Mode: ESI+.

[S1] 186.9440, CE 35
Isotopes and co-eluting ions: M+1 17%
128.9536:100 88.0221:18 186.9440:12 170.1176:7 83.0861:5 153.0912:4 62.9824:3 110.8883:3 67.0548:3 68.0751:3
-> Likely inorganic or metal-containing ion. Estimated probability 0.80. RT = 3.5 min

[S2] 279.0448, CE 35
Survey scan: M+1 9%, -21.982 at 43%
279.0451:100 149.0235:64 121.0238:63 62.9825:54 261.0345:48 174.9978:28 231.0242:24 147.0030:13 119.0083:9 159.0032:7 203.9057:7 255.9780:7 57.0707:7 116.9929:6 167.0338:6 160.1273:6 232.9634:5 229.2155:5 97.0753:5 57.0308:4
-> Mass differences fit H2O to 261.0345, C5H8O4 to 147.0030. No formula scored well. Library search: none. RT = 3.9 min

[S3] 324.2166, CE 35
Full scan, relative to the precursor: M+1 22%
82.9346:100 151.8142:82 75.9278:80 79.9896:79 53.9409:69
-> Best ion formula, uncertain: C18H30NO4+. RT = 4.4 min

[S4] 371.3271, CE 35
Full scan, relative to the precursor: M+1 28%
268.2634:100[C17H34NO+] 353.3523:10 336.3256:7 69.0706:5[C5H9+] 71.0862:4[C5H11+] 73.9008:4 226.8729:4 324.9034:4 56.0726:4 56.9545:3 196.2472:3
-> The ion is C21H43N2O3+. This scan alone may not settle the call. Estimated probability 0.98. RT = 5.2 min

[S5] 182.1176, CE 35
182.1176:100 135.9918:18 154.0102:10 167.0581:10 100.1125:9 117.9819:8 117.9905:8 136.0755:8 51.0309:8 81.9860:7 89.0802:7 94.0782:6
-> Best ion formula, uncertain: C10H16NO2+. The spectrum may be mixed. RT = 6.0 min

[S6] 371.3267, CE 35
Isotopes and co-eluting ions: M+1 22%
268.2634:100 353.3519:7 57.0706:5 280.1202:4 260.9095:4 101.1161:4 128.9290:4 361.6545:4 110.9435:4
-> Ranked ion formulas (unconfirmed): C21H43N2O3+ (score 0.71, explains 37%). If C21H43N2O3+: main product ions: 268.2634 C17H34NO+, 57.0706 C4H9+. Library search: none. RT = 7.0 min

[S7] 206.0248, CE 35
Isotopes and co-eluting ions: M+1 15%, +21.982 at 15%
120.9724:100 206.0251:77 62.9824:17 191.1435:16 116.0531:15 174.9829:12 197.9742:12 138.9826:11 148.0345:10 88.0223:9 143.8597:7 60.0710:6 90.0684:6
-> Likely inorganic or metal-containing ion. Estimated probability 0.80. RT = 7.2 min

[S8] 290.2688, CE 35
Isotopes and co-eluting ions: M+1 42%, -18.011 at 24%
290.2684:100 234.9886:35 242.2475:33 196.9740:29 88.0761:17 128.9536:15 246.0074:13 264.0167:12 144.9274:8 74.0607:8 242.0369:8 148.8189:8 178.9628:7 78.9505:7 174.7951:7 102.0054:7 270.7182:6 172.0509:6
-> No formula scored well. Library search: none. RT = 7.6 min

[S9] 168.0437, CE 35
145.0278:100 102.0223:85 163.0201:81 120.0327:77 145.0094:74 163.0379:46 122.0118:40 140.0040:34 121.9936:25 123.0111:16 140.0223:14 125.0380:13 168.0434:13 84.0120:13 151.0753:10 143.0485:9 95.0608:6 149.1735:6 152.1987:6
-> No formula scored well. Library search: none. The spectrum may be mixed. RT = 7.7 min

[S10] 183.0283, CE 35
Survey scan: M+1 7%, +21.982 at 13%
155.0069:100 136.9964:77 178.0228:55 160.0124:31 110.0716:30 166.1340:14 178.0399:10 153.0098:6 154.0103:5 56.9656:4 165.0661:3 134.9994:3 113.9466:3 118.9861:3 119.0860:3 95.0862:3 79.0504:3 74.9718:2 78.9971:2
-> No formula scored well. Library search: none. RT = 7.8 min

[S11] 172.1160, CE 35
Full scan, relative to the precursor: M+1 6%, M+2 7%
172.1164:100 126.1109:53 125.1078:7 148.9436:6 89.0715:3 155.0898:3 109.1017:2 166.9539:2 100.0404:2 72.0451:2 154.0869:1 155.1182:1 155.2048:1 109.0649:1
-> The ion is C8H15N2O2+. The selected precursor is its M+1 isotope peak. RT = 8.0 min

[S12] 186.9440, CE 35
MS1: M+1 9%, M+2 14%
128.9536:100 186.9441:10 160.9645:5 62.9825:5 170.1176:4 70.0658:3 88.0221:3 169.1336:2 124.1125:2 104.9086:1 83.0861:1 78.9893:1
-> Likely inorganic or metal-containing ion. Estimated probability 0.80. RT = 8.1 min

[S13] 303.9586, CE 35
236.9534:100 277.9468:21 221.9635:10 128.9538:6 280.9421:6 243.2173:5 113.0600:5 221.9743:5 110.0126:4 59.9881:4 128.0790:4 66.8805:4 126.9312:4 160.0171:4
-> Likely inorganic or metal-containing ion. Estimated probability 0.80. The spectrum may be mixed. RT = 8.2 min

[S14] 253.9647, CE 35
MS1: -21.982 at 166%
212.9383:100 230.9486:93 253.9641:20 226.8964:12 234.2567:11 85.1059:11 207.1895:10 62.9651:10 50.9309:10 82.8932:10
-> Likely inorganic or metal-containing ion. Estimated probability 0.65. RT = 8.6 min

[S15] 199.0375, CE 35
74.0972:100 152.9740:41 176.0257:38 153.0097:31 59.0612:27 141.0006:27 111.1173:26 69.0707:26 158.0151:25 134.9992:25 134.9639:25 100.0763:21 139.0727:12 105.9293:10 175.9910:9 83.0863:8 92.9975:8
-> No formula scored well. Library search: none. The spectrum may be mixed. RT = 8.9 min

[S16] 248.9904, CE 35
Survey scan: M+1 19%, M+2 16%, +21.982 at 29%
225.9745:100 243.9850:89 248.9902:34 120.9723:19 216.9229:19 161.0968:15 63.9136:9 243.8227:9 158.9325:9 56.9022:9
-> Likely inorganic or metal-containing ion. Estimated probability 0.80. RT = 9.2 min

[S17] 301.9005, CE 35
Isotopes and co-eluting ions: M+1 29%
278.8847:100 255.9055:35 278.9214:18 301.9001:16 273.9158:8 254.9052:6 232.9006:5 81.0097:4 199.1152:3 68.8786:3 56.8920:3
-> Likely inorganic or metal-containing ion. Estimated probability 0.65. RT = 9.4 min

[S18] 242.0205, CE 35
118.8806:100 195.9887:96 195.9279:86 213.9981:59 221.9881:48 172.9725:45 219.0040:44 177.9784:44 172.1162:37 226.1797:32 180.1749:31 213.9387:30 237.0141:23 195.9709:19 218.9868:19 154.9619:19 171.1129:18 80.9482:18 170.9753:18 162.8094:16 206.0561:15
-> Likely inorganic or metal-containing ion. Estimated probability 0.80. The spectrum may be mixed. RT = 9.7 min

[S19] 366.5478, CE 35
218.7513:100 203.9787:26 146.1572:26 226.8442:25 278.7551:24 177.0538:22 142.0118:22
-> Likely inorganic or metal-containing ion. Estimated probability 0.65. The spectrum may be mixed. RT = 10.3 min

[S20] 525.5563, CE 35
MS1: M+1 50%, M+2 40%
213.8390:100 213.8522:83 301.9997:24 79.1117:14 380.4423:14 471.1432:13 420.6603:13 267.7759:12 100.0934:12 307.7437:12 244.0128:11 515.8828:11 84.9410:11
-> Likely inorganic or metal-containing ion. Estimated probability 0.65. RT = 10.3 min

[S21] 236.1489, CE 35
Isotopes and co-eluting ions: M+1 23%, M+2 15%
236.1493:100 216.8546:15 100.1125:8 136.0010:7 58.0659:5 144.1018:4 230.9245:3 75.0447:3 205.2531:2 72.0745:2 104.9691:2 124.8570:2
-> The ion is C10H22NO5+. This scan alone may not settle the call. RT = 10.4 min

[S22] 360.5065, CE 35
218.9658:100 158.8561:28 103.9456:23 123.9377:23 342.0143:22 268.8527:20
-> Likely inorganic or metal-containing ion. Estimated probability 0.65. RT = 10.9 min

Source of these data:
MS platform: Q Exactive
Study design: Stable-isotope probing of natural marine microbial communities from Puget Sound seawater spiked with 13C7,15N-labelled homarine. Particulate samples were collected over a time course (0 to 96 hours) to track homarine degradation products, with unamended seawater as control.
Method: HILIC positive mode DDA
Run type: blank
Project: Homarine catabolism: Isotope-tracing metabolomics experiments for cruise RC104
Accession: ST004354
